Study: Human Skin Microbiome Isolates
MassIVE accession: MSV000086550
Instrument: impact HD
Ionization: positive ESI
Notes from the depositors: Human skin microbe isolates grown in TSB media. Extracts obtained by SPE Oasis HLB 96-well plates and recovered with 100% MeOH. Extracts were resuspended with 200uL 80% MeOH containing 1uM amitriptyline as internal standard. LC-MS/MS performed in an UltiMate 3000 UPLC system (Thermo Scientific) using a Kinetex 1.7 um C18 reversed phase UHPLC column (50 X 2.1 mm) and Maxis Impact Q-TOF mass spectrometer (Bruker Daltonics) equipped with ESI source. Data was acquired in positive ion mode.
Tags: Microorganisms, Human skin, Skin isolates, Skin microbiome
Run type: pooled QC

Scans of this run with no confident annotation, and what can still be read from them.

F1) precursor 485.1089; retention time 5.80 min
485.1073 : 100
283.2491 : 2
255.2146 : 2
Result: Likely siloxane background ion. A better scan would help confirm this.

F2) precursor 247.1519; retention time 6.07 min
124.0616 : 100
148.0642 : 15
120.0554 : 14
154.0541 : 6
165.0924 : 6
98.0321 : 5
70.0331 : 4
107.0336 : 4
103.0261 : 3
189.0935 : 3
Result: Not annotated.

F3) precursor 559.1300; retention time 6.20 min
559.1294 : 100 "C26H25ClN6NaO3S+ precursor"
357.0605 : 3
227.0246 : 2
301.2007 : 2
225.0297 : 2
301.0490 : 2
358.0590 : 2
299.0510 : 2
284.9970 : 2
223.0453 : 2 "C14H9NS+•"
300.0524 : 2
356.0649 : 1
285.9992 : 1 "C11H6ClN3NaO3+"
286.9917 : 1
226.0327 : 1
359.0573 : 1
302.0498 : 1
283.0414 : 1
355.0600 : 1
62.9500 : 1
361.0226 : 1
305.0038 : 1
Result: Best ion formula, uncertain: C26H25ClN6NaO3S+. A better scan would help confirm this.
Chance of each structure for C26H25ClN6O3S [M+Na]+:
0.08 N#CCCN(C1CCCC1)S(=O)(=O)c1ccc(Nc2ncc3c(n2)-c2ccc(Cl)cc2NC(=O)C3)cc1
0.03 [C-]#[N+]CCN(C1CCCC1)S(=O)(=O)c1ccc(Nc2ncc3c(n2)-c2ccc(Cl)cc2NC(=O)C3)cc1
0.89 other

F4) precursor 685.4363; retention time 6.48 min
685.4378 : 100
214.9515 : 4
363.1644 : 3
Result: Best ion formula, uncertain: C42H63NaO4P+. A better scan would help confirm this.

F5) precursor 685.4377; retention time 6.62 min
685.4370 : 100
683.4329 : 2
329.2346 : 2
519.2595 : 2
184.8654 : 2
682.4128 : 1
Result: Best ion formula, uncertain: C42H63NaO4P+. A better scan would help confirm this.

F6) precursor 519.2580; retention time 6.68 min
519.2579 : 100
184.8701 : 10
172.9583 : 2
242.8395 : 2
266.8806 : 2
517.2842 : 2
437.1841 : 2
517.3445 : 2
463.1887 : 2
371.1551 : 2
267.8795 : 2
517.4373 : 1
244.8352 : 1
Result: Best ion formula, uncertain: C27H34F3N4O3+. A better scan would help confirm this.

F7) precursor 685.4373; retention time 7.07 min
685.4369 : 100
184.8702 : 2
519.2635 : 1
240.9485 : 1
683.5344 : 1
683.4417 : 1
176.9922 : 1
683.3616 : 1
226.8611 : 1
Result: Composition C42H63NaO4P+; not identified further. This ion alone may not settle the call.

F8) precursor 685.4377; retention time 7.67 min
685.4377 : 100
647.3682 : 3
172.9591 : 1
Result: Composition C42H63NaO4P+; not identified further. This ion alone may not settle the call.
